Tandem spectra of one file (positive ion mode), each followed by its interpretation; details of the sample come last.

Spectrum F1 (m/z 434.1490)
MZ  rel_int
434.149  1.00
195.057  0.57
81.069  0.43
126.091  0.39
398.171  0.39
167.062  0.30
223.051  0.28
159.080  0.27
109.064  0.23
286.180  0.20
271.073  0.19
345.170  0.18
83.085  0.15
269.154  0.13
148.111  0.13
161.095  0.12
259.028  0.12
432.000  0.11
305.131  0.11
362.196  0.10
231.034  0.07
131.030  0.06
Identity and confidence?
Precursor loses HCl to 398.171. By mass alone: 148.111 C10H14N+, 126.091 C7H12NO+, 109.064 C7H9O+, 83.085 C6H11+, 81.069 C6H9+. Formula: undetermined. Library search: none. Retention 6.7 min.

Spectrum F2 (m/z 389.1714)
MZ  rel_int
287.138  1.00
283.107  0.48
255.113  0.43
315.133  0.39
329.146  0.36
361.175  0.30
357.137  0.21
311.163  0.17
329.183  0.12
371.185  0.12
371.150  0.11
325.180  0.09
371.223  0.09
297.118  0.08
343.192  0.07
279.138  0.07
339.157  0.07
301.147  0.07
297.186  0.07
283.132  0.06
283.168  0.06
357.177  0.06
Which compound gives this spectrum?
Likely formula C20H24N2O6 ([M+H]+, ion C20H25N2O6+). (p = 0.84). Retention 6.8 min.
Peak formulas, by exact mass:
279.138: C19H19O2+
283.107: C16H15N2O3+
283.132: C18H19O3+
283.168: C19H23O2+
287.138: C16H19N2O3+
315.133: C17H19N2O4+ (C3H6O2 lost)
361.175: C19H25N2O5+ (CO lost)

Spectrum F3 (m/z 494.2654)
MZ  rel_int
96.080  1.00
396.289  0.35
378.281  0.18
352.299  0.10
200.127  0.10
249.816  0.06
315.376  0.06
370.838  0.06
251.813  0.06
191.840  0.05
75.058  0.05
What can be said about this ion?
Precursor loses H3PO4 to 396.289. By mass alone: 96.080 C6H10N+. Formula: undetermined. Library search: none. Retention 6.9 min.

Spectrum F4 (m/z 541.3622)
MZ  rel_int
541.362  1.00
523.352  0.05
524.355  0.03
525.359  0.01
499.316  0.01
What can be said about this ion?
Likely formula C32H48N2O5 ([M+H]+, ion C32H49N2O5+). (p = 0.70). Retention 6.9 min.
Peak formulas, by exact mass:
499.316: C29H43N2O5+ (C3H6 lost)
523.352: C32H47N2O4+ (H2O lost)
541.362: C32H49N2O5+ precursor

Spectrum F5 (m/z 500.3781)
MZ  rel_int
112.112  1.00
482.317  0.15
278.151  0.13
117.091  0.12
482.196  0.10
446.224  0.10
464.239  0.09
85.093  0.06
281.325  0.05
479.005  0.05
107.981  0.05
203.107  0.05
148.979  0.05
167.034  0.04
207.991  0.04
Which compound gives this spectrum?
Ion formula probably C24H54NO9+. Likely class: Organooxygen compounds. This scan alone may not settle the call. (p = 0.77). Retention 6.9 min.
Peak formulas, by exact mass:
117.091: C6H13O2+
167.034: C8H7O4+

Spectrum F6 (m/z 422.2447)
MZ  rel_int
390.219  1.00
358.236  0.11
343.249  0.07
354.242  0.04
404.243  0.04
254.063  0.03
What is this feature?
Precursor loses CH4O to 390.219. Tentative formulas, best first: C23H37NO4P+ 0.18. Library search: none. Retention 7.0 min.

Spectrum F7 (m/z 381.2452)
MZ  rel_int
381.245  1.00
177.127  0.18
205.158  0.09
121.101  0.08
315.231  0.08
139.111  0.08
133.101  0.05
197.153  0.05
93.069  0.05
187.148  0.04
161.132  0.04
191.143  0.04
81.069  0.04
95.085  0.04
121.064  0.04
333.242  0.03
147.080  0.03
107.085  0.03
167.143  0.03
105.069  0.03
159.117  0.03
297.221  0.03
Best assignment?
Precursor loses CH4S to 333.242. Tentative formulas, best first: C22H37O3S+ 0.75. Under C22H37O3S+: fragment formulas: 333.242 C21H33O3+, 315.231 C21H31O2+, 297.221 C21H29O+, 205.158 C14H21O+, 197.153 C12H21O2+, 191.143 C13H19O+, 187.148 C14H19+, 177.127 C12H17O+, 167.143 C11H19O+, 161.132 C12H17+, 159.117 C12H15+, 147.080 C10H11O+, 139.111 C9H15O+, 133.101 C10H13+, 121.101 C9H13+, 121.064 C8H9O+, 107.085 C8H11+, 105.069 C8H9+, 95.085 C7H11+, 93.069 C7H9+, 81.069 C6H9+. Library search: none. Retention 7.0 min.

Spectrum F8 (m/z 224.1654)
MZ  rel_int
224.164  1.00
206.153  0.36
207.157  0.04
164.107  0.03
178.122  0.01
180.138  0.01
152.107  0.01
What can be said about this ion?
Precursor loses H2O to 206.153. By mass alone: 164.107 C10H14NO+. Formula: undetermined. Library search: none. Retention 7.1 min.

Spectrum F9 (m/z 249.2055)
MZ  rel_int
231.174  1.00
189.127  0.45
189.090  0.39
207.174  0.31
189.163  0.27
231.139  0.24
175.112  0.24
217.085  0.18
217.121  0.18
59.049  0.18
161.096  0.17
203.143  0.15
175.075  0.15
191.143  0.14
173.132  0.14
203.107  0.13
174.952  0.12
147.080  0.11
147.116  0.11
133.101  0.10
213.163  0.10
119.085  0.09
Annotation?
Ion formula probably C13H29O4+. The call may need more than this one scan. Retention 7.2 min.

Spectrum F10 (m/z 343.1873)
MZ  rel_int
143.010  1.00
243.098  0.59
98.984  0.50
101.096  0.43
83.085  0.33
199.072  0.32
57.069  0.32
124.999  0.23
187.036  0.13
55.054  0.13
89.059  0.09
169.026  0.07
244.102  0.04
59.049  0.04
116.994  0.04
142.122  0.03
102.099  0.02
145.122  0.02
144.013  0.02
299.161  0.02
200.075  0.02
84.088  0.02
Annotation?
Tentatively bis(2-butoxyethyl) 2-hydroxyethyl phosphate, CCCCOCCOP(=O)(OCCO)OCCOCCCC (C14H31O7P, [M+H]+). Likely class: Organic phosphoric acids and derivatives. (p = 0.62). Retention 7.3 min.
Chance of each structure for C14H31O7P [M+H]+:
bis(2-butoxyethyl) 2-hydroxyethyl phosphate, CCCCOCCOP(=O)(OCCO)OCCOCCCC 0.62
CCCCOCCOCCOP(=O)(O)OCCOCCCC (in silico) 0.05
something else 0.33
Peak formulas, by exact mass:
55.054: C4H7+
57.069: C4H9+
83.085: C6H11+
89.059: C4H9O2+
98.984: H4O4P+
101.096: C6H13O+
124.999: C2H6O4P+
143.010: C2H8O5P+
169.026: C4H10O5P+
187.036: C4H12O6P+
199.072: C6H16O5P+
243.098: C8H20O6P+

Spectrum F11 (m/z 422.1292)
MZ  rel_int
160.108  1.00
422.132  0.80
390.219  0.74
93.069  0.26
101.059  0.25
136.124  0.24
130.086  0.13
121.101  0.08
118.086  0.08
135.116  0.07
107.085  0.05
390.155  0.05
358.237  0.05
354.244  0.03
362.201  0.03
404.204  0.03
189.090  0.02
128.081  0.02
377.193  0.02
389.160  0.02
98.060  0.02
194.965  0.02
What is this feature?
By mass alone: 160.108 C6H14N3O2+, 135.116 C10H15+, 130.086 C6H12NO2+, 121.101 C9H13+, 118.086 C5H12NO2+, 107.085 C8H11+, 101.059 C5H9O2+, 93.069 C7H9+. Formula: undetermined. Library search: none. Retention 7.3 min.

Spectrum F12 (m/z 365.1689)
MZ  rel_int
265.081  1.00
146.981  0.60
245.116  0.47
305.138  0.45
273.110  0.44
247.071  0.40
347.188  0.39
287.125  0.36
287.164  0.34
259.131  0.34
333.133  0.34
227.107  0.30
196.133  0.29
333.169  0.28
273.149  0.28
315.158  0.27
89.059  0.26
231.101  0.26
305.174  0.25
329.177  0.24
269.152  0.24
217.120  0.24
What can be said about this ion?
Ion formula C14H31NaO7P+; adduct and structure open. This ion alone may not settle the call. Retention 7.3 min.

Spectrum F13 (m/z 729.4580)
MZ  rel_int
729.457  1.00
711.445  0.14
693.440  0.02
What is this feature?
Ion formula probably C42H65O10+. This scan alone may not settle the call. (p = 0.72). Retention 7.3 min.
Peak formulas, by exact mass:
711.445: C42H63O9+ (H2O lost)
729.457: C42H65O10+ precursor

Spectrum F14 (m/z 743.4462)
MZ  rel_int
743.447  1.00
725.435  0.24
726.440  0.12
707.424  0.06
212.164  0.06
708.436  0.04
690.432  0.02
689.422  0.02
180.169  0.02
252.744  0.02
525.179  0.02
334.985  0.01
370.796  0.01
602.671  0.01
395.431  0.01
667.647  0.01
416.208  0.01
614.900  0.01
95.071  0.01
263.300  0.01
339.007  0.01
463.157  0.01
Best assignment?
Ion formula probably C41H63N2O10+. (p = 0.60). Retention 7.4 min.
Peak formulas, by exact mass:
212.164: C12H22NO2+
339.007: C12H7N2O10+
463.157: C23H27O10+
689.422: C39H61O10+ (C2H2N2 lost)
707.424: C41H59N2O8+ (2 H2O lost)
725.435: C41H61N2O9+ (H2O lost)
726.440: C41H62N2O9+•
743.447: C41H63N2O10+ precursor

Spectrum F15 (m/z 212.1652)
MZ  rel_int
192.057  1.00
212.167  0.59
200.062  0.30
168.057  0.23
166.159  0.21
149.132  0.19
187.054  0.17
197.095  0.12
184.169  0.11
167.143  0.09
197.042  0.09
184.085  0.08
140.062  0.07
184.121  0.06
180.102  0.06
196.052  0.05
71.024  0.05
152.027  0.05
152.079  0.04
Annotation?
Ion formula probably C12H22NO2+. Retention 7.4 min.

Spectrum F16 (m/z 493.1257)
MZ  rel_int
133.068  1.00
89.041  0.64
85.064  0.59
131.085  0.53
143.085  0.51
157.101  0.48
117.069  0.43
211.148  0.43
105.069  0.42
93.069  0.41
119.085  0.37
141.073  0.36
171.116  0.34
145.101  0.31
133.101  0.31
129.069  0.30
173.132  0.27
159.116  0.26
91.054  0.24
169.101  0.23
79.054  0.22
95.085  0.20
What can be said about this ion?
By mass alone: 173.132 C13H17+, 171.116 C13H15+, 169.101 C13H13+, 159.116 C12H15+, 157.101 C12H13+, 145.101 C11H13+, 143.085 C11H11+, 133.101 C10H13+, 131.085 C10H11+, 129.069 C10H9+, 119.085 C9H11+, 117.069 C9H9+, 105.069 C8H9+, 95.085 C7H11+, 93.069 C7H9+, 91.054 C7H7+, 85.064 C5H9O+, 79.054 C6H7+. Formula: undetermined. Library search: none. Retention 7.4 min.

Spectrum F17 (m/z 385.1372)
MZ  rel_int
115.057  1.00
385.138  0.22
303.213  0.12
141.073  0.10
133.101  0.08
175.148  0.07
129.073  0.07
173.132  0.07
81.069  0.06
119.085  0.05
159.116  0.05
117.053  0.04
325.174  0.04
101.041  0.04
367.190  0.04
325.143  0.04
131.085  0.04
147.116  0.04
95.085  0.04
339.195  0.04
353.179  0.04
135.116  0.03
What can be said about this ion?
By mass alone: 173.132 C13H17+, 133.101 C10H13+, 81.069 C6H9+. Formula: undetermined. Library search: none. Retention 7.4 min.

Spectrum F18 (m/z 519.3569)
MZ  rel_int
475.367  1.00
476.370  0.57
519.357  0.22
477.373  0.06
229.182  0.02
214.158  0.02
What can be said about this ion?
Ion formula probably C33H47N2O3+. This scan alone may not settle the call. (p = 0.87). Retention 7.5 min.
Peak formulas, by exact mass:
475.367: C32H47N2O+ (CO2 lost)
519.357: C33H47N2O3+ precursor

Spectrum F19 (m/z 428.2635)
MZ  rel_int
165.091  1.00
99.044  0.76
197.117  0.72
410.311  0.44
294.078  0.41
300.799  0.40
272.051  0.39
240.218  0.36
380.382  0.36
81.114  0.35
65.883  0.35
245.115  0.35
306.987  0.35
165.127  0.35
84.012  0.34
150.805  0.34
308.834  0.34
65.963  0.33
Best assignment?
Ion formula C22H38NO7+; adduct and structure open. This scan alone may not settle the call. Retention 7.5 min.

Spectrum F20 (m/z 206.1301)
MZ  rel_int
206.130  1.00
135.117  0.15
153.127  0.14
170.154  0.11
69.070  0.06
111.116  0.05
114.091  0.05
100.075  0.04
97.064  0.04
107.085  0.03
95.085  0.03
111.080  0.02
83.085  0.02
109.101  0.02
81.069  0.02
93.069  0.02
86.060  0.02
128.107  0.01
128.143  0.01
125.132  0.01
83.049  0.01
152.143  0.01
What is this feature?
Ion formula probably C10H21ClNO+. (p = 0.80). Retention 7.6 min.
Peak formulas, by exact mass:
69.070: C5H9+
81.069: C6H9+
83.085: C6H11+
86.060: C4H8NO+
93.069: C7H9+
95.085: C7H11+
97.064: C6H9O+
100.075: C5H10NO+
107.085: C8H11+ (C2H10ClNO lost)
109.101: C8H13+ (C2H8ClNO lost)
111.080: C7H11O+ (C3H10ClN lost)
111.116: C8H15+ (C2H6ClNO lost)
114.091: C6H12NO+ (C4H9Cl lost)
128.107: C7H14NO+ (C3H7Cl lost)
128.143: C8H18N+ (C2H3ClO lost)
170.154: C10H20NO+ (HCl lost)
206.130: C10H21ClNO+ precursor

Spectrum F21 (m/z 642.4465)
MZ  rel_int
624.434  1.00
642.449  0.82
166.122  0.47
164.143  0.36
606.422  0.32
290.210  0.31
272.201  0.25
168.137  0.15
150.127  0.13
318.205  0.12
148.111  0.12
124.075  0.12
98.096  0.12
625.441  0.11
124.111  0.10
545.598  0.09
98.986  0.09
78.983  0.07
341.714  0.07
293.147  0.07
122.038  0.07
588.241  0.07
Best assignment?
Precursor loses H2O to 624.434. By mass alone: 168.137 C10H18NO+, 166.122 C10H16NO+, 164.143 C11H18N+, 150.127 C10H16N+, 148.111 C10H14N+, 124.111 C8H14N+, 124.075 C7H10NO+, 98.096 C6H12N+. Formula: undetermined. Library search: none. Retention 7.6 min.

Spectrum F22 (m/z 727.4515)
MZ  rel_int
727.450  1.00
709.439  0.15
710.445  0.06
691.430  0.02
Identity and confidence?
Likely formula C41H62N2O9 ([M+H]+, ion C41H63N2O9+). (p = 0.76). Retention 7.7 min.
Peak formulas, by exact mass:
691.430: C41H59N2O7+ (2 H2O lost)
709.439: C41H61N2O8+ (H2O lost)
727.450: C41H63N2O9+ precursor

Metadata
Mass spectrometer: Q Exactive
Run details: run type: standard
Project: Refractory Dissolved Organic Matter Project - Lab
Keywords: dissolved organic matter
Accession: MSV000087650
